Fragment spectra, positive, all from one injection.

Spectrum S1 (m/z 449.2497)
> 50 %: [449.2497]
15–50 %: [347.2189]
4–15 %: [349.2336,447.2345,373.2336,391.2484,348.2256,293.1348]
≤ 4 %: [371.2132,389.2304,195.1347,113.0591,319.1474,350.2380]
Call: Tentative composition C23H38NaO7+. (p = 0.69). It comes off at 5.5 min.
Assigned peaks: 113.0591 = C6H9O2+; 195.1347 = C10H20NaO2+; 293.1348 = C14H22NaO5+ loss of C9H16O2; 389.2304 = C21H34NaO5+ loss of C2H4O2; 449.2497 = C23H38NaO7+ precursor

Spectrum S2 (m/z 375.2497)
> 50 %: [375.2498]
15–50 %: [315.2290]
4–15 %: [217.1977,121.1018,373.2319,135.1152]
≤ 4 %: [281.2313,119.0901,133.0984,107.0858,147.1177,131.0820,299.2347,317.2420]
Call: Ion C21H36NaO4+, likely [M+Na]+ of C21H36O4; structure open. Another ion of the same compound would help confirm this. (p = 0.83). It comes off at 6.7 min.
Assigned peaks: 107.0858 = C8H11+; 121.1018 = C9H13+; 147.1177 = C11H15+; 315.2290 = C19H32NaO2+ loss of C2H4O2; 317.2420 = C19H34NaO2+ loss of C2H2O2; 375.2498 = C21H36NaO4+ precursor

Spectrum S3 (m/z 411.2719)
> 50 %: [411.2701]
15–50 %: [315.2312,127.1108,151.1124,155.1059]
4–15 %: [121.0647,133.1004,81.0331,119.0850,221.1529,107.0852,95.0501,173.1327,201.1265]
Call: Tentative composition C21H40NaO6+. Another ion of the same compound would help confirm this. (p = 0.88). It comes off at 5.8 min.
Assigned peaks: 81.0331 = C5H5O+; 95.0501 = C6H7O+; 107.0852 = C8H11+; 119.0850 = C9H11+; 121.0647 = C8H9O+; 127.1108 = C8H15O+; 151.1124 = C10H15O+; 173.1327 = C13H17+; 411.2701 = C21H40NaO6+ precursor

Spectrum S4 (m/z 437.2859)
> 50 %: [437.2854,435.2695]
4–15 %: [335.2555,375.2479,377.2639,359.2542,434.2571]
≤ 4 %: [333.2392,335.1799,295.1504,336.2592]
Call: Tentative composition C23H42NaO6+. It comes off at 6.5 min.

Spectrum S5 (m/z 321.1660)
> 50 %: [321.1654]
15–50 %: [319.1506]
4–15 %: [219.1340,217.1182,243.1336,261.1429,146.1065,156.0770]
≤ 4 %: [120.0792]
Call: Tentative composition C16H26NaO5+. Another ion of the same compound would help confirm this. It comes off at 5.0 min.

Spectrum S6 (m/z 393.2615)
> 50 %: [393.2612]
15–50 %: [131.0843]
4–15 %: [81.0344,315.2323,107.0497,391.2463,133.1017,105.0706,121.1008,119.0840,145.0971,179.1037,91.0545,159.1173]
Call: Tentative composition C23H37O5+. (p = 0.50). It comes off at 6.2 min.
Assigned peaks: 81.0344 = C5H5O+; 91.0545 = C7H7+; 105.0706 = C8H9+; 107.0497 = C7H7O+; 119.0840 = C9H11+; 121.1008 = C9H13+; 131.0843 = C10H11+; 133.1017 = C10H13+; 159.1173 = C12H15+; 315.2323 = C21H31O2+ loss of C2H6O3; 393.2612 = C23H37O5+ precursor
Chance of each structure for C23H36O5 [M+H]+: 0.10 20,22-dihydrodigoxigenin, CC12CCC(O)CC1CCC1C2CC(O)C2(C)C(C3COC(=O)C3)CCC12O; 0.04 C=C1CCC2C(C)(COC)C(OC)CCC2(C)C1CC=C1C(=O)OCC1OC; 0.03 CC(=O)OC1CCC2(C)C(C1)CC(O)C1C2CCC2(C)C1CCC21OCCO1; 0.03 CC(=O)OC1CC2CC(O)CCC2(C)C2CCC3(C)C(CCC34OCCO4)C12; 0.80 none of these

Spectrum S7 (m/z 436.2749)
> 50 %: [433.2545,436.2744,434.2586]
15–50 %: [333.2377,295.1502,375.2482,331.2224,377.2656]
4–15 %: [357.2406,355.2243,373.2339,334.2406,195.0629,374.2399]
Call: Composition C23H40NaO6+; not identified further. The selected precursor is its M+1 isotope peak. It comes off at 6.7 min.

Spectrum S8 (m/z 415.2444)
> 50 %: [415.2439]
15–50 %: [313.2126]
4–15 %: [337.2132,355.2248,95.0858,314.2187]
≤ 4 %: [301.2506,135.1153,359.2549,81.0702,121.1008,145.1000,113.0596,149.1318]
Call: Ion C23H36NaO5+, likely [M+Na]+ of C23H36O5; structure open. (p = 0.84). It comes off at 7.1 min.
Assigned peaks: 81.0702 = C6H9+; 95.0858 = C7H11+; 113.0596 = C6H9O2+; 121.1008 = C9H13+; 149.1318 = C11H17+; 313.2126 = C19H30NaO2+ loss of C4H6O3; 355.2248 = C21H32NaO3+ loss of C2H4O2; 415.2439 = C23H36NaO5+ precursor

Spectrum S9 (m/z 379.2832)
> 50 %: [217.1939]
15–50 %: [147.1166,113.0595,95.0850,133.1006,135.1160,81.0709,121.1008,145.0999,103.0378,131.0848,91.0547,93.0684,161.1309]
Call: Tentative composition C23H39O4+. (p = 0.82). It comes off at 7.1 min.
Assigned peaks: 81.0709 = C6H9+; 91.0547 = C7H7+; 93.0684 = C7H9+; 95.0850 = C7H11+; 103.0378 = C4H7O3+; 113.0595 = C6H9O2+; 121.1008 = C9H13+; 131.0848 = C10H11+; 133.1006 = C10H13+; 135.1160 = C10H15+; 145.0999 = C11H13+; 147.1166 = C11H15+; 161.1309 = C12H17+; 217.1939 = C16H25+ loss of C7H14O4

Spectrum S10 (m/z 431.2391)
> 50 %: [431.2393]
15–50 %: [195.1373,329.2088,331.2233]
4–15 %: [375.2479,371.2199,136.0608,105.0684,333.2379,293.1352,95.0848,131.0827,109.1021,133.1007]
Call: Ion C23H36NaO6+, likely [M+Na]+ of C23H36O6; structure open. (p = 0.88). It comes off at 6.5 min.
Assigned peaks: 109.1021 = C8H13+; 133.1007 = C10H13+; 293.1352 = C14H22NaO5+ loss of C9H14O; 333.2379 = C19H34NaO3+ loss of C4H2O3; 371.2199 = C21H32NaO4+ loss of C2H4O2; 375.2479 = C21H36NaO4+ loss of C2O2; 431.2393 = C23H36NaO6+ precursor

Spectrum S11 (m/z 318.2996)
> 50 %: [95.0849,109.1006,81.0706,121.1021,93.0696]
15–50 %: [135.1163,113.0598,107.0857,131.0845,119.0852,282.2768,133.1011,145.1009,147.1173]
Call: Tentative composition C18H40NO3+. (p = 0.66). It comes off at 6.5 min.
Assigned peaks: 81.0706 = C6H9+; 93.0696 = C7H9+; 95.0849 = C7H11+; 107.0857 = C8H11+; 109.1006 = C8H13+; 113.0598 = C6H9O2+; 119.0852 = C9H11+ loss of C9H29NO3; 121.1021 = C9H13+ loss of C9H27NO3; 133.1011 = C10H13+ loss of C8H27NO3; 135.1163 = C10H15+ loss of C8H25NO3; 147.1173 = C11H15+ loss of C7H25NO3; 282.2768 = C18H36NO+ loss of 2 H2O

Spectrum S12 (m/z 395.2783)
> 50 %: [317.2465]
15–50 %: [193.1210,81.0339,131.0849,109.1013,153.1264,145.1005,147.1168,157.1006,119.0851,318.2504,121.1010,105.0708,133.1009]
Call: Ion C23H39O5+, likely [M+H]+ of C23H38O5; structure open. (p = 0.74). It comes off at 6.3 min.
Assigned peaks: 81.0339 = C5H5O+; 105.0708 = C8H9+; 109.1013 = C8H13+; 119.0851 = C9H11+; 121.1010 = C9H13+; 131.0849 = C10H11+; 133.1009 = C10H13+; 145.1005 = C11H13+; 147.1168 = C11H15+; 153.1264 = C10H17O+; 157.1006 = C12H13+; 193.1210 = C12H17O2+; 317.2465 = C21H33O2+ loss of C2H6O3

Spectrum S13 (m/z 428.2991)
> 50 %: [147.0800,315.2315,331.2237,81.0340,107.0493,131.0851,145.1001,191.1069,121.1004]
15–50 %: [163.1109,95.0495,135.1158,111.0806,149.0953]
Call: Tentative composition C23H42NO6+. (p = 0.53). It comes off at 6.1 min.
Assigned peaks: 81.0340 = C5H5O+; 95.0495 = C6H7O+; 107.0493 = C7H7O+; 111.0806 = C7H11O+; 121.1004 = C9H13+; 131.0851 = C10H11+; 135.1158 = C10H15+; 145.1001 = C11H13+; 147.0800 = C10H11O+; 149.0953 = C10H13O+; 163.1109 = C11H15O+; 191.1069 = C12H15O2+; 315.2315 = C21H31O2+ loss of C2H11NO4; 331.2237 = C21H31O3+ loss of C2H11NO3

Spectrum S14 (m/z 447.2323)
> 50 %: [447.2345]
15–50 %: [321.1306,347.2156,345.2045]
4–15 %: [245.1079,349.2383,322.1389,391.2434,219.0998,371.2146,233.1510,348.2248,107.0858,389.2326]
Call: Fragments with one fitting formula: 107.0858 C8H11+. No confident formula. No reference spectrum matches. It comes off at 5.9 min.

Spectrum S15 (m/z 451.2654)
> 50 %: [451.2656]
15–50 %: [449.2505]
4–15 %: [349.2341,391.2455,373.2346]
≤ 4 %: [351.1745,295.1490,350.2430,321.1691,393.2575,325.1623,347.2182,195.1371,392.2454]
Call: Tentative composition C23H40NaO7+. (p = 0.51). It comes off at 5.7 min.
Assigned peaks: 295.1490 = C14H24NaO5+ loss of C9H16O2; 321.1691 = C16H26NaO5+ loss of C7H14O2; 351.1745 = C17H28NaO6+ loss of C6H12O; 391.2455 = C21H36NaO5+ loss of C2H4O2; 393.2575 = C21H38NaO5+ loss of C2H2O2; 451.2656 = C23H40NaO7+ precursor

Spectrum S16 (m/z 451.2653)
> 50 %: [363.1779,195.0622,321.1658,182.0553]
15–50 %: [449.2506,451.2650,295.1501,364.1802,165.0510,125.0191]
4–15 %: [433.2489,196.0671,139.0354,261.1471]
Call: Ion C23H40NaO7+, likely [M+Na]+ of C23H40O7; structure open. This scan alone may not settle the call. (p = 0.72). It comes off at 6.7 min.
Assigned peaks: 139.0354 = C5H8NaO3+; 165.0510 = C7H10NaO3+; 195.0622 = C8H12NaO4+; 261.1471 = C14H22NaO3+ loss of C9H18O4; 295.1501 = C14H24NaO5+ loss of C9H16O2; 321.1658 = C16H26NaO5+ loss of C7H14O2; 363.1779 = C18H28NaO6+ loss of C5H12O; 451.2650 = C23H40NaO7+ precursor

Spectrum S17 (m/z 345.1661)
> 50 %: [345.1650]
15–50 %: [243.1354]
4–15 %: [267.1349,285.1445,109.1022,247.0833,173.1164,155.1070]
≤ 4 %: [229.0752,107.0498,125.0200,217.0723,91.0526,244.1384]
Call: Mass differences fit C2H4O2 to 285.1445. Fragments with one fitting formula: 109.1022 C8H13+. No confident formula. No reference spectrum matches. It comes off at 5.5 min.

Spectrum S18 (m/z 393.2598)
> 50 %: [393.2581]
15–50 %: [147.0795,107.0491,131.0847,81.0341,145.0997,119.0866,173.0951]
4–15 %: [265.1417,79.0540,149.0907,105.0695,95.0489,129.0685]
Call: Fragments with one fitting formula: 149.0907 C5H13N2O3+. Candidate ion formulas, none certain: C18H37N2O7+ 0.15. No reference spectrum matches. It comes off at 6.8 min.

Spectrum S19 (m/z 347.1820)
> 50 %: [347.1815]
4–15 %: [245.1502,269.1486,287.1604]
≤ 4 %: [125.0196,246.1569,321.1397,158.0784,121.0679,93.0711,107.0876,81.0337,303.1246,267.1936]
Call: Mass differences fit C2H4O2 to 287.1604. Fragments with one fitting formula: 93.0711 C7H9+. No confident formula. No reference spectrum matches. It comes off at 5.8 min.

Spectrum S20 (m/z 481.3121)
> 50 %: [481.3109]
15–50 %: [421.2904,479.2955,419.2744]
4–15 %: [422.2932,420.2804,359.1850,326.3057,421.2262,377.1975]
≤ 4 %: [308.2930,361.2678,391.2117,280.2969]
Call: Tentative composition C25H46NaO7+. It comes off at 6.9 min.
Assigned peaks: 361.2678 = C21H38NaO3+ loss of C4H8O4; 419.2744 = C23H40NaO5+ loss of C2H6O2; 421.2904 = C23H42NaO5+ loss of C2H4O2; 481.3109 = C25H46NaO7+ precursor

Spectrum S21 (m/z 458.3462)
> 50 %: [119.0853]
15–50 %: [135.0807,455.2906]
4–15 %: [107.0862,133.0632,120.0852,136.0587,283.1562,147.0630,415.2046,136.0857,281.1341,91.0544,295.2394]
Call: Tentative composition C25H48NO6+. This spectrum alone may not be enough to confirm it. (p = 0.60). It comes off at 6.3 min.
Assigned peaks: 91.0544 = C7H7+; 107.0862 = C8H11+; 119.0853 = C9H11+; 133.0632 = C9H9O+; 135.0807 = C9H11O+; 295.2394 = C22H31+ loss of C3H17NO6
Chance of each structure for C25H44O6 [M+NH4]+: 0.10 CCCCCCC(C)(C)c1ccc(OCCOCCOCCOCCOCCO)cc1; 0.08 CCCCCCCCCc1ccc(OCCOCCOCCOCCOCCO)cc1; 0.82 none of these

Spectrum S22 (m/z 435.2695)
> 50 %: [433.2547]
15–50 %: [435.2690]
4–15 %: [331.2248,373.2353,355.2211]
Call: Tentative composition C23H40NaO6+. It comes off at 5.9 min.

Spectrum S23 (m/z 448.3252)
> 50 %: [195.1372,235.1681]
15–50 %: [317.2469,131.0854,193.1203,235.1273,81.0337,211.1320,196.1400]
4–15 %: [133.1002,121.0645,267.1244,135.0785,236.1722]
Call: Ion C23H46NO7+, likely [M+NH4]+ of C23H42O7; structure open. Another ion of the same compound would help confirm this. (p = 0.90). It comes off at 5.4 min.
Assigned peaks: 81.0337 = C5H5O+; 121.0645 = C8H9O+; 131.0854 = C10H11+; 133.1002 = C10H13+; 193.1203 = C12H17O2+; 195.1372 = C12H19O2+; 211.1320 = C12H19O3+; 235.1681 = C15H23O2+; 317.2469 = C21H33O2+ loss of C2H13NO5

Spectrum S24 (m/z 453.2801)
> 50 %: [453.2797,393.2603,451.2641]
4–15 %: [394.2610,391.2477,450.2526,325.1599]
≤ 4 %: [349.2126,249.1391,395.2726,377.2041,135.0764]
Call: Composition C23H42NaO7+; not identified further. Another ion of the same compound would help confirm this. It comes off at 6.2 min.

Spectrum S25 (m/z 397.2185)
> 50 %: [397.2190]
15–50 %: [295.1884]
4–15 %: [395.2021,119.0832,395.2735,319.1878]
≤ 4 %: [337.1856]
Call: Tentative composition C19H34NaO7+. (p = 0.59). It comes off at 5.1 min.
Chance of each structure for C19H34O7 [M+Na]+: 0.30 CCC(O)C(C)=CC(O)CCCC1(OC)CC(C)C(CC(=O)OC)OO1; 0.03 COC(=O)CC1OOC(CCCC=CC(C)(OC)C(C)O)(OC)CC1C; 0.67 none of these

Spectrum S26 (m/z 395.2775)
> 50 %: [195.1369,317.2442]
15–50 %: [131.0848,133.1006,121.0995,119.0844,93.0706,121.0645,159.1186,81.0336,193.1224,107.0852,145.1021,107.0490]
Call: Ion C23H39O5+, likely [M+H]+ of C23H38O5; structure open. (p = 0.71). It comes off at 5.4 min.
Assigned peaks: 81.0336 = C5H5O+; 93.0706 = C7H9+; 107.0490 = C7H7O+; 107.0852 = C8H11+; 119.0844 = C9H11+; 121.0645 = C8H9O+; 121.0995 = C9H13+; 131.0848 = C10H11+; 133.1006 = C10H13+; 145.1021 = C11H13+; 193.1224 = C12H17O2+; 195.1369 = C12H19O2+; 317.2442 = C21H33O2+ loss of C2H6O3

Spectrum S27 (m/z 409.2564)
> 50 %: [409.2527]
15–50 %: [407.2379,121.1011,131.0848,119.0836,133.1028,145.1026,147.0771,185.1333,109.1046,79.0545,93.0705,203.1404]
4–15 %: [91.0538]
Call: Fragments with one fitting formula: 93.0705 C7H9+, 79.0545 C6H7+. No confident formula. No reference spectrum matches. It comes off at 5.5 min.

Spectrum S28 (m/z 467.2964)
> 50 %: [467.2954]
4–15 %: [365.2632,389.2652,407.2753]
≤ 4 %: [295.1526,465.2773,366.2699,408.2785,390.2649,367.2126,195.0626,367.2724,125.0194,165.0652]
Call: Ion C24H44NaO7+, likely [M+Na]+ of C24H44O7; structure open. (p = 0.76). It comes off at 5.9 min.
Assigned peaks: 125.0194 = C4H6NaO3+; 195.0626 = C8H12NaO4+; 295.1526 = C14H24NaO5+ loss of C10H20O2; 365.2632 = C20H38NaO4+ loss of C4H6O3; 367.2126 = C18H32NaO6+ loss of C6H12O; 407.2753 = C22H40NaO5+ loss of C2H4O2; 467.2954 = C24H44NaO7+ precursor

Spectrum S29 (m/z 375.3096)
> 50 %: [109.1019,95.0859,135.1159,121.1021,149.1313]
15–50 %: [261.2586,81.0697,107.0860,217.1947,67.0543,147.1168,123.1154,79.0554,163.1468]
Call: Candidate ion formulas, none certain: C21H43O5+ 0.63; C22H39N4O+ 0.15. Top candidate: [M+H]+ of C21H42O5. If C21H43O5+: assigned ions: 261.2586 C19H33+, 163.1468 C12H19+, 149.1313 C11H17+, 147.1168 C11H15+, 135.1159 C10H15+, 123.1154 C9H15+, 121.1021 C9H13+, 109.1019 C8H13+, 107.0860 C8H11+, 95.0859 C7H11+, 81.0697 C6H9+, 79.0554 C6H7+, 67.0543 C5H7+. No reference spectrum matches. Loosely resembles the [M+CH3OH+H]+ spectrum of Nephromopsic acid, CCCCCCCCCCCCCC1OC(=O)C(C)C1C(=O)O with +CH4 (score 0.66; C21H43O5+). It comes off at 6.8 min.

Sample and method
Source given for the study: food metagenome
Instrument: maXis
Study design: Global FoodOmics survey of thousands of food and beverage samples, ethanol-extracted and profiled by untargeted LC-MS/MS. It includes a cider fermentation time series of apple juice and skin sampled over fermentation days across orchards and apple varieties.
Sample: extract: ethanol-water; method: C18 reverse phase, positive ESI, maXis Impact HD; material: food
Title: GFOP - Food - Plate1-26;28
Tags: Food, Global FoodOmics, GFOP, Beverage
MassIVE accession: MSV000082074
